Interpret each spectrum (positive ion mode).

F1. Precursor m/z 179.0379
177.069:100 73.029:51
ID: Ion formula probably C5H8NO6+. The selected precursor is its M+1 isotope peak. The spectrum may be mixed. Retention 460 s. Collision energy 55.

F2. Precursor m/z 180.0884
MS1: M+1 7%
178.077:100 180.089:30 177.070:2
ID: Ion formula C14H11+; adduct and structure open. The selected precursor is its M+1 isotope peak. Retention 466 s. Collision energy 55.

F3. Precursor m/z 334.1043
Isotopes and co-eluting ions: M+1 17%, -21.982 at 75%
179.086:100[C14H11+] 88.076:46[C4H10NO+] 178.077:43[C14H10+•] 57.071:15[C4H9+] 150.933:10 249.945:10 56.050:9[C3H6N+] 248.767:9 158.813:8 127.112:8 85.017:7
ID: Likely formula C18H17NO4 ([M+Na]+, ion C18H17NNaO4+). This ion alone may not settle the call. Retention 480 s. Collision energy 55.

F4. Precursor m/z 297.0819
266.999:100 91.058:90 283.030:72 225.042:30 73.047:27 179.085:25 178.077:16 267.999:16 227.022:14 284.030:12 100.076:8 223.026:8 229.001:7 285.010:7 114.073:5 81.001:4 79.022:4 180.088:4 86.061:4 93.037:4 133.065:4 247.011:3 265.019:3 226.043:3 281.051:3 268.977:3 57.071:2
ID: Likely siloxane background ion. Retention 488 s. Collision energy 55.

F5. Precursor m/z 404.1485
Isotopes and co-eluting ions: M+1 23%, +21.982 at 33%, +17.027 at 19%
179.085:100[C14H11+] 178.077:78[C14H10+•] 136.076:30[C8H10NO+] 91.055:19[C7H7+] 119.049:19[C8H7O+] 123.044:18[C7H7O2+] 180.089:11 147.044:7[C9H7O2+] 95.050:7[C6H7O+] 165.055:4 162.055:4
ID: Tentatively Fmoc-Tyr-OH, O=C(NC(Cc1ccc(O)cc1)C(=O)O)OCC1c2ccccc2-c2ccccc21 (C24H21NO5, [M+H]+). Retention 478 s. Collision energy 55.
Candidates for C24H21NO5 [M+H]+, with the chance of each: Fmoc-Tyr-OH, O=C(NC(Cc1ccc(O)cc1)C(=O)O)OCC1c2ccccc2-c2ccccc21: 61% | other: 39%

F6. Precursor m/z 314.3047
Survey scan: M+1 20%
100.076:100[C5H10NO+] 86.061:98[C4H8NO+] 179.085:73 296.294:56 57.071:41[C4H9+] 58.066:32[C3H8N+] 178.078:28 70.066:20[C4H8N+] 71.086:15[C5H11+] 56.050:10[C3H6N+] 118.086:8[C5H12NO2+] 297.298:7 72.081:6[C4H10N+] 85.101:6[C6H13+] 314.307:3[C19H40NO2+ (precursor)] 180.087:3 101.079:3 68.050:2
ID: Likely formula C19H39NO2 ([M+H]+, ion C19H40NO2+). Retention 487 s. Collision energy 55.

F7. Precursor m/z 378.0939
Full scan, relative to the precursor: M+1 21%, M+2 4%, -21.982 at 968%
179.085:100[C14H11+] 178.077:48[C14H10+•] 180.088:12
ID: Likely formula C19H17NO6 ([M+Na]+, ion C19H17NNaO6+). Likely class: Fluorenes. This ion alone may not settle the call. Retention 464 s. Collision energy 55.

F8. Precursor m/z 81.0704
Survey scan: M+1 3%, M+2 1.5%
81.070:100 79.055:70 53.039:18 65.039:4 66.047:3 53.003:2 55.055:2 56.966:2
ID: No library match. No formula scored well. Precursor loses C2H4 to 53.039. Small ions: 79.055 C6H7+. Retention 471 s. Collision energy 55.

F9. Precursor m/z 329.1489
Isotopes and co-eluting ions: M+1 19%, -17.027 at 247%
179.085:100[C14H11+] 178.077:37[C14H10+•] 180.088:9 98.984:7 90.055:4[C3H8NO2+]
ID: Likely formula C18H17NO4 ([M+NH4]+, ion C18H21N2O4+). Likely class: Fluorenes. Retention 482 s. Collision energy 55.
Candidates for C18H17NO4 [M+NH4]+, with the chance of each: Fmoc-Ala-OH, CC(NC(=O)OCC1c2ccccc2-c2ccccc21)C(=O)O: 43% | Fmoc-Sar-OH, CN(CC(=O)O)C(=O)OCC1c2ccccc2-c2ccccc21: 13% | other: 44%

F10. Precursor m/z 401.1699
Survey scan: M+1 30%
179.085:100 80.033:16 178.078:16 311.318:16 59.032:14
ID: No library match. Ranked ion formulas (unconfirmed): C21H25N2O6+ 0.41. Retention 465 s. Collision energy 55.

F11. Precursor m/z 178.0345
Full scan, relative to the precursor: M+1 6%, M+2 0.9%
73.029:100[C3H5O2+] 101.024:84[C4H5O3+ (CH3NO3 lost)] 78.019:73[CH4NO3+] 55.019:55[C3H3O+] 70.029:20[C3H4NO+]
ID: Ion formula probably C5H8NO6+. Retention 464 s. Collision energy 55.

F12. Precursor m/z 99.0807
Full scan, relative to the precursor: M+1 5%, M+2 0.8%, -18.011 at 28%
81.070:100[C6H9+ (H2O lost)] 79.055:25 55.055:17[C4H7+ (C2H4O lost)] 99.081:15[C6H11O+ (precursor)] 82.074:5 57.034:4[C3H5O+ (C3H6 lost)] 53.039:3 56.050:3
ID: Likely formula C6H10O ([M+H]+, ion C6H11O+). Retention 488 s. Collision energy 55.
Candidates for C6H10O [M+H]+, with the chance of each: Cyclohexanone, O=C1CCCCC1: 25% | 3-methylcyclopentanone, CC1CCC(=O)C1: 8% | 4-hexen-3-one, CC=CC(=O)CC: 7% | other: 60%

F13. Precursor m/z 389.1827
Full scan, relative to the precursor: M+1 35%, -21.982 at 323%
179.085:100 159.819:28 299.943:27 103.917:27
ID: Ion formula C22H26N2NaO3+; adduct and structure open. This ion alone may not settle the call. Retention 479 s. Collision energy 55.

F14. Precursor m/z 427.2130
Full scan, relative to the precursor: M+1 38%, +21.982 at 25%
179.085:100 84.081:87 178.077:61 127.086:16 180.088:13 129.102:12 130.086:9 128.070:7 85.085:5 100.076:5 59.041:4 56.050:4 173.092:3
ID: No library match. No formula scored well. Small ions: 130.086 C6H12NO2+, 129.102 C6H13N2O+, 128.070 C6H10NO2+, 127.086 C6H11N2O+, 84.081 C5H10N+. Often a marker: 84.081 (lysine or pipecolate immonium); isomers are possible. Retention 471 s. Collision energy 55.

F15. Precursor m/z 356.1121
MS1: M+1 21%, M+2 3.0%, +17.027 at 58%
179.085:100[C14H11+] 178.077:71[C14H10+•] 180.089:10 78.019:6[CH4NO3+] 101.024:4 55.019:3
ID: Ion formula probably C19H18NO6+. Retention 463 s. Collision energy 55.

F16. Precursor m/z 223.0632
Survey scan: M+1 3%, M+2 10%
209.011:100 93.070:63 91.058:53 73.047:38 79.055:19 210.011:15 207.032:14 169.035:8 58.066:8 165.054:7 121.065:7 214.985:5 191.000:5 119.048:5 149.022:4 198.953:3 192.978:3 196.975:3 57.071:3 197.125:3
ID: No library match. No formula scored well. Small ions: 121.065 C8H9O+, 93.070 C7H9+, 79.055 C6H7+. Retention 468 s. Collision energy 55.

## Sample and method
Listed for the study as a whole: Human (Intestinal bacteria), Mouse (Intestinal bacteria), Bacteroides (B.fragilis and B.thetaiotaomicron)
Instrument: Thermo Q-Exactive HF
Method: Fmoc-derivatization-LC-HRMS
Material: microbial cells
Treatment: 13C-labelled inulin tracer
Time: 24 h
This injection: sample source: Human feces
Project: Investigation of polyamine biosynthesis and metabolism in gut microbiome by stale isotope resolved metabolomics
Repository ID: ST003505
